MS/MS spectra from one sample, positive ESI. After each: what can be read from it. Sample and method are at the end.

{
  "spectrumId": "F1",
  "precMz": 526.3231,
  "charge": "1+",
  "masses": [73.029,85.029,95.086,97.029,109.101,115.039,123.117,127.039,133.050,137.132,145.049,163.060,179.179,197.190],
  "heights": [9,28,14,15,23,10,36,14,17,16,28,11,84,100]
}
Tentatively CC(O)CCC1C(C)CC(OC2OC(COC3OCC(O)(CO)C3O)C(O)C(O)C2O)CC1(C)C or a related isomer (C24H44O11, [M+NH4]+). (p = 0.51). RT 286 s.
Fragment ions: 197.190 = C13H25O+; 179.179 = C13H23+; 163.060 = C6H11O5+; 145.049 = C6H9O4+; 137.132 = C10H17+; 133.050 = C5H9O4+; 127.039 = C6H7O3+; 123.117 = C9H15+; 115.039 = C5H7O3+; 109.101 = C8H13+; 97.029 = C5H5O2+; 95.086 = C7H11+; 85.029 = C4H5O2+; 73.029 = C3H5O2+

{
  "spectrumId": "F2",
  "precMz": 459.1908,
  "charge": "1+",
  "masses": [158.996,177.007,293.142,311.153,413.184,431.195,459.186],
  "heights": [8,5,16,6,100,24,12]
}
Neutral losses: CO to 431.195, CH2O2 to 413.184. Ranked ion formulas (unconfirmed): C19H31N4O7S+ 0.19. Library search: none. RT 275 s.

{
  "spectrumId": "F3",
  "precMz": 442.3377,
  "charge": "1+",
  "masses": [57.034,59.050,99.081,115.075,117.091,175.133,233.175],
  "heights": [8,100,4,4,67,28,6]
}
[M+NH4]+ of C21H44O8, probably PPG (7), CC(O)COC(C)COC(C)COC(C)COC(C)COC(C)COC(C)CO. Class: Organooxygen compounds. (p = 0.86). RT 372 s.
Ranked candidates for C21H44O8 [M+NH4]+: 86% PPG (7), CC(O)COC(C)COC(C)COC(C)COC(C)COC(C)COC(C)CO; 3% CC(O)COCC(C)OCC(C)OCC(C)OCC(C)OCC(C)OCC(C)O; 11% not listed
Fragment ions: 233.175 = C12H25O4+; 175.133 = C9H19O3+; 117.091 = C6H13O2+; 115.075 = C6H11O2+; 99.081 = C6H11O+; 59.050 = C3H7O+; 57.034 = C3H5O+

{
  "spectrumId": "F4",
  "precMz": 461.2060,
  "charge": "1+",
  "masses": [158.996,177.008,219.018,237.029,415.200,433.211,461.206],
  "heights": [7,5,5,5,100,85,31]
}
Neutral losses: CO to 433.211, CH2O2 to 415.200. Ranked ion formulas (unconfirmed): C19H33N4O7S+ 0.28. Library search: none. RT 307 s.

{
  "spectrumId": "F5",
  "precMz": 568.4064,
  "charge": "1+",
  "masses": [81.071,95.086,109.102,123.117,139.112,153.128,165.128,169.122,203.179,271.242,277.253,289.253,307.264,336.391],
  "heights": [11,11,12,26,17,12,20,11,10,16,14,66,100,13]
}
Low-mass fragments fit 165.128 C11H17O+, 153.128 C10H17O+, 139.112 C9H15O+, 123.117 C9H15+, 109.102 C8H13+, 95.086 C7H11+, 81.071 C6H9+. Ranked ion formulas (unconfirmed): C28H58NO10+ 0.50. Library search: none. RT 297 s.

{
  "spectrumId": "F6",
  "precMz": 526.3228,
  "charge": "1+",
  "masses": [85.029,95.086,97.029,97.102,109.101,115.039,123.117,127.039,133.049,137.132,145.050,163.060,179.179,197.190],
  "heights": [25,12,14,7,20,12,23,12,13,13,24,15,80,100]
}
Tentatively CC(O)CCC1C(C)CC(OC2OC(COC3OCC(O)(CO)C3O)C(O)C(O)C2O)CC1(C)C or a related isomer (C24H44O11, [M+NH4]+). (p = 0.50). RT 287 s.
Fragment ions: 197.190 = C13H25O+; 179.179 = C13H23+; 163.060 = C6H11O5+; 145.050 = C6H9O4+; 137.132 = C10H17+; 133.049 = C5H9O4+; 127.039 = C6H7O3+; 123.117 = C9H15+; 115.039 = C5H7O3+; 109.101 = C8H13+; 97.102 = C7H13+; 97.029 = C5H5O2+; 95.086 = C7H11+; 85.029 = C4H5O2+

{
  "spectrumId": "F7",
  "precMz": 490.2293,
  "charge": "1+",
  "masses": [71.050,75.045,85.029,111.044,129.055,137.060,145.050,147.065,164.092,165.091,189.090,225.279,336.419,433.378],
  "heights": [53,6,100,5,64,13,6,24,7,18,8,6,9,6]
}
Tentatively Eugenol rutinoside, C=CCc1ccc(OC2OC(COC3OC(C)C(O)C(O)C3O)C(O)C(O)C2O)c(OC)c1 or a related isomer (C22H32O11, [M+NH4]+). (p = 0.52). RT 294 s.
Ranked candidates for C22H32O11 [M+NH4]+: 35% Eugenol rutinoside, C=CCc1ccc(OC2OC(COC3OC(C)C(O)C(O)C3O)C(O)C(O)C2O)c(OC)c1; 65% not listed
Fragment ions: 189.090 = C12H13O2+; 165.091 = C10H13O2+; 164.092 = C6H14NO4+; 147.065 = C6H11O4+; 145.050 = C6H9O4+; 137.060 = C8H9O2+; 129.055 = C6H9O3+; 111.044 = C6H7O2+; 85.029 = C4H5O2+; 75.045 = C3H7O2+; 71.050 = C4H7O+

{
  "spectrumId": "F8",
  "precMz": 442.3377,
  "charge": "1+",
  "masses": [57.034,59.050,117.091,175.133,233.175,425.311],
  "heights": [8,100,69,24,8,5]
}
[M+NH4]+ of C21H44O8, probably PPG (7), CC(O)COC(C)COC(C)COC(C)COC(C)COC(C)COC(C)CO. Class: Organooxygen compounds. (p = 0.86). RT 371 s.
Ranked candidates for C21H44O8 [M+NH4]+: 86% PPG (7), CC(O)COC(C)COC(C)COC(C)COC(C)COC(C)COC(C)CO; 3% CC(O)COCC(C)OCC(C)OCC(C)OCC(C)OCC(C)OCC(C)O; 11% not listed
Fragment ions: 425.311 = C21H45O8+ loss of NH3; 233.175 = C12H25O4+; 175.133 = C9H19O3+; 117.091 = C6H13O2+; 59.050 = C3H7O+; 57.034 = C3H5O+

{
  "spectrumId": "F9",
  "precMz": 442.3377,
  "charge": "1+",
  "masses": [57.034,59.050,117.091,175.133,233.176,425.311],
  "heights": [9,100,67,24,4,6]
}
[M+NH4]+ of C21H44O8, probably PPG (7), CC(O)COC(C)COC(C)COC(C)COC(C)COC(C)COC(C)CO. Class: Organooxygen compounds. (p = 0.86). RT 368 s.
Ranked candidates for C21H44O8 [M+NH4]+: 86% PPG (7), CC(O)COC(C)COC(C)COC(C)COC(C)COC(C)COC(C)CO; 3% CC(O)COCC(C)OCC(C)OCC(C)OCC(C)OCC(C)OCC(C)O; 11% not listed
Fragment ions: 425.311 = C21H45O8+ loss of NH3; 233.176 = C12H25O4+; 175.133 = C9H19O3+; 117.091 = C6H13O2+; 59.050 = C3H7O+; 57.034 = C3H5O+

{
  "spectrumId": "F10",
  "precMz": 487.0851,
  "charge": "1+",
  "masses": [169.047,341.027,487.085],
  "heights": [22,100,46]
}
[M+Na]+ of C21H20O12; probably Myricitrin, CC1OC(Oc2c(-c3cc(O)c(O)c(O)c3)oc3cc(O)cc(O)c3c2=O)C(O)C(O)C1O or a near isomer. Class: Flavonoids. (p = 0.82). RT 271 s.
Ranked candidates for C21H20O12 [M+Na]+: 82% Myricitrin, CC1OC(Oc2c(-c3cc(O)c(O)c(O)c3)oc3cc(O)cc(O)c3c2=O)C(O)C(O)C1O; 18% not listed
Fragment ions: 487.085 = C21H20NaO12+ (precursor); 341.027 = C15H10NaO8+; 169.047 = C6H10NaO4+

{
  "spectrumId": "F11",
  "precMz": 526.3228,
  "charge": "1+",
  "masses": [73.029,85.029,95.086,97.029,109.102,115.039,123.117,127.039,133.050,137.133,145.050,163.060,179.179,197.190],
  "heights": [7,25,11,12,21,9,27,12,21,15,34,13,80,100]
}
Tentatively CC(O)CCC1C(C)CC(OC2OC(COC3OCC(O)(CO)C3O)C(O)C(O)C2O)CC1(C)C or a related isomer (C24H44O11, [M+NH4]+). (p = 0.50). RT 282 s.
Fragment ions: 197.190 = C13H25O+; 179.179 = C13H23+; 163.060 = C6H11O5+; 145.050 = C6H9O4+; 137.133 = C10H17+; 133.050 = C5H9O4+; 127.039 = C6H7O3+; 123.117 = C9H15+; 115.039 = C5H7O3+; 109.102 = C8H13+; 97.029 = C5H5O2+; 95.086 = C7H11+; 85.029 = C4H5O2+; 73.029 = C3H5O2+

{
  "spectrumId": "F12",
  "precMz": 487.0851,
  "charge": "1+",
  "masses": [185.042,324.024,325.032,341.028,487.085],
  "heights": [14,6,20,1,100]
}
Tentatively Hyperoside, O=c1c(OC2OC(CO)C(O)C(O)C2O)c(-c2ccc(O)c(O)c2)oc2cc(O)cc(O)c12 or a related isomer (C21H20O12, [M+Na]+). Class: Flavonoids. (p = 0.65). RT 275 s.
Ranked candidates for C21H20O12 [M+Na]+: 65% Hyperoside, O=c1c(OC2OC(CO)C(O)C(O)C2O)c(-c2ccc(O)c(O)c2)oc2cc(O)cc(O)c12; 8% Isoquercitroside, O=c1c(OC2OC(C(O)CO)C(O)C2O)c(-c2ccc(O)c(O)c2)oc2cc(O)cc(O)c12; 27% not listed
Fragment ions: 487.085 = C21H20NaO12+ (precursor); 341.028 = C15H10NaO8+; 325.032 = C15H10NaO7+; 324.024 = C15H9NaO7+•; 185.042 = C6H10NaO5+

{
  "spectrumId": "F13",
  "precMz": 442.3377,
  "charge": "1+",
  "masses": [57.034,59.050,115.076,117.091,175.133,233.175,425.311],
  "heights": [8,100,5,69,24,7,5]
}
[M+NH4]+ of C21H44O8, probably PPG (7), CC(O)COC(C)COC(C)COC(C)COC(C)COC(C)COC(C)CO. Class: Organooxygen compounds. (p = 0.86). RT 369 s.
Ranked candidates for C21H44O8 [M+NH4]+: 86% PPG (7), CC(O)COC(C)COC(C)COC(C)COC(C)COC(C)COC(C)CO; 3% CC(O)COCC(C)OCC(C)OCC(C)OCC(C)OCC(C)OCC(C)O; 11% not listed
Fragment ions: 425.311 = C21H45O8+ loss of NH3; 233.175 = C12H25O4+; 175.133 = C9H19O3+; 117.091 = C6H13O2+; 115.076 = C6H11O2+; 59.050 = C3H7O+; 57.034 = C3H5O+

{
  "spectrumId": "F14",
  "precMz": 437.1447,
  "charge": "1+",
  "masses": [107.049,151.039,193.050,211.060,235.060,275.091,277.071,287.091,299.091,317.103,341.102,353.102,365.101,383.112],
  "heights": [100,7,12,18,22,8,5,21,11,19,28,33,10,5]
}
[M+H]+ of C21H24O10; probably Nothofagin, O=C(CCc1ccc(O)cc1)c1c(O)cc(O)c(C2OC(CO)C(O)C(O)C2O)c1O or a near isomer. Class: Linear 1,3-diarylpropanoids. (p = 0.74). RT 283 s.
Ranked candidates for C21H24O10 [M+H]+: 47% Nothofagin, O=C(CCc1ccc(O)cc1)c1c(O)cc(O)c(C2OC(CO)C(O)C(O)C2O)c1O; 3% Phloridzin, O=C(CCc1ccc(O)cc1)c1c(O)cc(O)cc1OC1OC(CO)C(O)C(O)C1O; 50% not listed
Fragment ions: 383.112 = C21H19O7+ loss of 3 H2O; 365.101 = C21H17O6+ loss of H8O4; 353.102 = C20H17O6+ loss of CH8O4; 341.102 = C19H17O6+ loss of C2H8O4; 317.103 = C17H17O6+; 299.091 = C17H15O5+; 287.091 = C16H15O5+; 277.071 = C14H13O6+; 275.091 = C15H15O5+; 235.060 = C12H11O5+; 211.060 = C10H11O5+; 193.050 = C10H9O4+; 151.039 = C8H7O3+; 107.049 = C7H7O+

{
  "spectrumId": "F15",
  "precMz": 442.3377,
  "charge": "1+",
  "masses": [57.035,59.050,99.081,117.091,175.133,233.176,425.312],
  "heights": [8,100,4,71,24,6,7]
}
[M+NH4]+ of C21H44O8, probably PPG (7), CC(O)COC(C)COC(C)COC(C)COC(C)COC(C)COC(C)CO. (p = 0.86). RT 368 s.
Ranked candidates for C21H44O8 [M+NH4]+: 86% PPG (7), CC(O)COC(C)COC(C)COC(C)COC(C)COC(C)COC(C)CO; 3% CC(O)COCC(C)OCC(C)OCC(C)OCC(C)OCC(C)OCC(C)O; 11% not listed
Fragment ions: 425.312 = C21H45O8+ loss of NH3; 233.176 = C12H25O4+; 175.133 = C9H19O3+; 117.091 = C6H13O2+; 99.081 = C6H11O+; 59.050 = C3H7O+; 57.035 = C3H5O+

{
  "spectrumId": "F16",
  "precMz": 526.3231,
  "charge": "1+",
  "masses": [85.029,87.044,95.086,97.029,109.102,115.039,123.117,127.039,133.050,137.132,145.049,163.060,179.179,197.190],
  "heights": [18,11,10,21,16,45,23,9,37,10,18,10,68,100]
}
Tentatively CC(O)CCC1C(C)CC(OC2OC(COC3OCC(O)(CO)C3O)C(O)C(O)C2O)CC1(C)C or a related isomer (C24H44O11, [M+NH4]+). (p = 0.51). RT 291 s.
Fragment ions: 197.190 = C13H25O+; 179.179 = C13H23+; 163.060 = C6H11O5+; 145.049 = C6H9O4+; 137.132 = C10H17+; 133.050 = C5H9O4+; 127.039 = C6H7O3+; 123.117 = C9H15+; 115.039 = C5H7O3+; 109.102 = C8H13+; 97.029 = C5H5O2+; 95.086 = C7H11+; 87.044 = C4H7O2+; 85.029 = C4H5O2+

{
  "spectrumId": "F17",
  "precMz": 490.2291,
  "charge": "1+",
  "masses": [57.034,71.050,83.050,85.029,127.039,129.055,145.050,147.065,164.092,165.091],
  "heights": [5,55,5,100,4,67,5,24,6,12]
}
Tentatively Eugenol rutinoside, C=CCc1ccc(OC2OC(COC3OC(C)C(O)C(O)C3O)C(O)C(O)C2O)c(OC)c1 or a related isomer (C22H32O11, [M+NH4]+). (p = 0.52). RT 289 s.
Ranked candidates for C22H32O11 [M+NH4]+: 35% Eugenol rutinoside, C=CCc1ccc(OC2OC(COC3OC(C)C(O)C(O)C3O)C(O)C(O)C2O)c(OC)c1; 65% not listed
Fragment ions: 165.091 = C10H13O2+; 164.092 = C6H14NO4+; 147.065 = C6H11O4+; 145.050 = C6H9O4+; 129.055 = C6H9O3+; 127.039 = C6H7O3+; 85.029 = C4H5O2+; 83.050 = C5H7O+; 71.050 = C4H7O+; 57.034 = C3H5O+

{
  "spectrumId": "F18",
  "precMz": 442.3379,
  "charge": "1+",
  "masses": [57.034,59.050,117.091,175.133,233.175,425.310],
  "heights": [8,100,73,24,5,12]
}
[M+NH4]+ of C21H44O8, probably PPG (7), CC(O)COC(C)COC(C)COC(C)COC(C)COC(C)COC(C)CO. Class: Organooxygen compounds. (p = 0.86). RT 367 s.
Ranked candidates for C21H44O8 [M+NH4]+: 86% PPG (7), CC(O)COC(C)COC(C)COC(C)COC(C)COC(C)COC(C)CO; 3% CC(O)COCC(C)OCC(C)OCC(C)OCC(C)OCC(C)OCC(C)O; 11% not listed
Fragment ions: 425.310 = C21H45O8+ loss of NH3; 233.175 = C12H25O4+; 175.133 = C9H19O3+; 117.091 = C6H13O2+; 59.050 = C3H7O+; 57.034 = C3H5O+

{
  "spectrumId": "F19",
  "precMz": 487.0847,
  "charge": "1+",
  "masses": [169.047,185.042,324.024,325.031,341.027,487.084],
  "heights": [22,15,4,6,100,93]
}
[M+Na]+ of C21H20O12; probably Myricitrin, CC1OC(Oc2c(-c3cc(O)c(O)c(O)c3)oc3cc(O)cc(O)c3c2=O)C(O)C(O)C1O or a near isomer. Class: Flavonoids. (p = 0.82). RT 272 s.
Ranked candidates for C21H20O12 [M+Na]+: 82% Myricitrin, CC1OC(Oc2c(-c3cc(O)c(O)c(O)c3)oc3cc(O)cc(O)c3c2=O)C(O)C(O)C1O; 18% not listed
Fragment ions: 487.084 = C21H20NaO12+ (precursor); 341.027 = C15H10NaO8+; 325.031 = C15H10NaO7+; 185.042 = C6H10NaO5+; 169.047 = C6H10NaO4+

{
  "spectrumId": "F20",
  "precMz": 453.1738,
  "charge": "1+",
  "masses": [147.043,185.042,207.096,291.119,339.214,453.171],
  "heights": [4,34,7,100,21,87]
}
Tentative composition C20H30NaO10+. A better scan would help confirm this. (p = 0.69). RT 274 s.
Ranked candidates for C20H30O10 [M+Na]+: 11% CCCCCCOC(=O)c1cc(O)c(OC)c(OC2OC(CO)C(O)C(O)C2O)c1; 3% CC=C1C(OC2OC(CO)C(O)C(O)C2O)OC=C(C(C)=O)C1CC(=O)OCCC; 86% not listed
Fragment ions: 453.171 = C20H30NaO10+ (precursor); 291.119 = C14H20NaO5+; 185.042 = C6H10NaO5+

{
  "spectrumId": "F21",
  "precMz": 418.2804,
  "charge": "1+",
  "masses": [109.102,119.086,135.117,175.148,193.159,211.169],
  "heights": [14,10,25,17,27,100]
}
C21H40NO7+; most likely C21H36O7 as [M+NH4]+. No structure assigned. (p = 0.88). RT 288 s.
Fragment ions: 211.169 = C13H23O2+; 193.159 = C13H21O+; 175.148 = C13H19+; 135.117 = C10H15+; 119.086 = C9H11+; 109.102 = C8H13+

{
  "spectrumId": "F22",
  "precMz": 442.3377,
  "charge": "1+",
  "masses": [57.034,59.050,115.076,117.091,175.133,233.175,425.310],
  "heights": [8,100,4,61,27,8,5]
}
[M+NH4]+ of C21H44O8, probably PPG (7), CC(O)COC(C)COC(C)COC(C)COC(C)COC(C)COC(C)CO. (p = 0.86). RT 373 s.
Ranked candidates for C21H44O8 [M+NH4]+: 86% PPG (7), CC(O)COC(C)COC(C)COC(C)COC(C)COC(C)COC(C)CO; 3% CC(O)COCC(C)OCC(C)OCC(C)OCC(C)OCC(C)OCC(C)O; 11% not listed
Fragment ions: 425.310 = C21H45O8+ loss of NH3; 233.175 = C12H25O4+; 175.133 = C9H19O3+; 117.091 = C6H13O2+; 115.076 = C6H11O2+; 59.050 = C3H7O+; 57.034 = C3H5O+

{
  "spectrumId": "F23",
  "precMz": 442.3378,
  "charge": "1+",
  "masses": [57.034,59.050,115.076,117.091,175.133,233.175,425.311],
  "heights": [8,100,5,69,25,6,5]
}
[M+NH4]+ of C21H44O8, probably PPG (7), CC(O)COC(C)COC(C)COC(C)COC(C)COC(C)COC(C)CO. Class: Organooxygen compounds. (p = 0.86). RT 369 s.
Ranked candidates for C21H44O8 [M+NH4]+: 86% PPG (7), CC(O)COC(C)COC(C)COC(C)COC(C)COC(C)COC(C)CO; 3% CC(O)COCC(C)OCC(C)OCC(C)OCC(C)OCC(C)OCC(C)O; 11% not listed
Fragment ions: 425.311 = C21H45O8+ loss of NH3; 233.175 = C12H25O4+; 175.133 = C9H19O3+; 117.091 = C6H13O2+; 115.076 = C6H11O2+; 59.050 = C3H7O+; 57.034 = C3H5O+

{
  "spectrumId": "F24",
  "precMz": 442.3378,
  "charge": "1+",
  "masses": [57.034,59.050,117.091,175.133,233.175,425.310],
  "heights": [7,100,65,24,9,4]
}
[M+NH4]+ of C21H44O8, probably PPG (7), CC(O)COC(C)COC(C)COC(C)COC(C)COC(C)COC(C)CO. Class: Organooxygen compounds. (p = 0.86). RT 370 s.
Ranked candidates for C21H44O8 [M+NH4]+: 86% PPG (7), CC(O)COC(C)COC(C)COC(C)COC(C)COC(C)COC(C)CO; 3% CC(O)COCC(C)OCC(C)OCC(C)OCC(C)OCC(C)OCC(C)O; 11% not listed
Fragment ions: 425.310 = C21H45O8+ loss of NH3; 233.175 = C12H25O4+; 175.133 = C9H19O3+; 117.091 = C6H13O2+; 59.050 = C3H7O+; 57.034 = C3H5O+

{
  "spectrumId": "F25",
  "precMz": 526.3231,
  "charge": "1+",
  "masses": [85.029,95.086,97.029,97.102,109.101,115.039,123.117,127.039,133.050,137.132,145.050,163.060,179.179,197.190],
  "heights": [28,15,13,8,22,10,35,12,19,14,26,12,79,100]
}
Tentatively CC(O)CCC1C(C)CC(OC2OC(COC3OCC(O)(CO)C3O)C(O)C(O)C2O)CC1(C)C or a related isomer (C24H44O11, [M+NH4]+). (p = 0.50). RT 285 s.
Fragment ions: 197.190 = C13H25O+; 179.179 = C13H23+; 163.060 = C6H11O5+; 145.050 = C6H9O4+; 137.132 = C10H17+; 133.050 = C5H9O4+; 127.039 = C6H7O3+; 123.117 = C9H15+; 115.039 = C5H7O3+; 109.101 = C8H13+; 97.102 = C7H13+; 97.029 = C5H5O2+; 95.086 = C7H11+; 85.029 = C4H5O2+

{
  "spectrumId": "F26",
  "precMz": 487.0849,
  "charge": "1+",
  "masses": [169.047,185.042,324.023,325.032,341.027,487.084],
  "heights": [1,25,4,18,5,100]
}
Tentatively Hyperoside, O=c1c(OC2OC(CO)C(O)C(O)C2O)c(-c2ccc(O)c(O)c2)oc2cc(O)cc(O)c12 or a related isomer (C21H20O12, [M+Na]+). (p = 0.64). RT 273 s.
Ranked candidates for C21H20O12 [M+Na]+: 64% Hyperoside, O=c1c(OC2OC(CO)C(O)C(O)C2O)c(-c2ccc(O)c(O)c2)oc2cc(O)cc(O)c12; 8% Isoquercitroside, O=c1c(OC2OC(C(O)CO)C(O)C2O)c(-c2ccc(O)c(O)c2)oc2cc(O)cc(O)c12; 28% not listed
Fragment ions: 487.084 = C21H20NaO12+ (precursor); 341.027 = C15H10NaO8+; 325.032 = C15H10NaO7+; 324.023 = C15H9NaO7+•; 185.042 = C6H10NaO5+; 169.047 = C6H10NaO4+

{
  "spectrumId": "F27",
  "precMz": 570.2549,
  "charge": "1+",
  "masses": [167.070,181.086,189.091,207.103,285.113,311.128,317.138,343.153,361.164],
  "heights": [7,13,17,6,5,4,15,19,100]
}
Tentatively COc1cc(C2Oc3c(OC)cc(CCCO)cc3C2COC2OC(CO)C(O)C(O)C2O)cc(OC)c1O or a related isomer (C27H36O12, [M+NH4]+). Class: 2-arylbenzofuran flavonoids. (p = 0.52). RT 278 s.
Fragment ions: 361.164 = C20H25O6+; 343.153 = C20H23O5+; 317.138 = C18H21O5+; 311.128 = C19H19O4+; 285.113 = C17H17O4+; 207.103 = C12H15O3+; 189.091 = C12H13O2+; 181.086 = C10H13O3+; 167.070 = C9H11O3+

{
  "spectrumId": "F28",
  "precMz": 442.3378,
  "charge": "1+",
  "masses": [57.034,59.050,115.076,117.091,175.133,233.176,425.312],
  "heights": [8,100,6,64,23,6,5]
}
[M+NH4]+ of C21H44O8, probably PPG (7), CC(O)COC(C)COC(C)COC(C)COC(C)COC(C)COC(C)CO. Class: Organooxygen compounds. (p = 0.86). RT 371 s.
Ranked candidates for C21H44O8 [M+NH4]+: 86% PPG (7), CC(O)COC(C)COC(C)COC(C)COC(C)COC(C)COC(C)CO; 3% CC(O)COCC(C)OCC(C)OCC(C)OCC(C)OCC(C)OCC(C)O; 11% not listed
Fragment ions: 425.312 = C21H45O8+ loss of NH3; 233.176 = C12H25O4+; 175.133 = C9H19O3+; 117.091 = C6H13O2+; 115.076 = C6H11O2+; 59.050 = C3H7O+; 57.034 = C3H5O+

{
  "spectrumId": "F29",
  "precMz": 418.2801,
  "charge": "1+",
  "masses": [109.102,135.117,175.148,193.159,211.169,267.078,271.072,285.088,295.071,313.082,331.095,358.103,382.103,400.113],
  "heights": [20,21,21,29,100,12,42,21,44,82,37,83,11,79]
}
C21H40NO7+; most likely C21H36O7 as [M+NH4]+. No structure assigned. Much of the strong signal is not assigned to this ion. RT 290 s.

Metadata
Organism: Operculicarya decaryi
Instrument: Orbitrap Fusion
Material: leaf
Setting: botanical garden, adult live plants
Data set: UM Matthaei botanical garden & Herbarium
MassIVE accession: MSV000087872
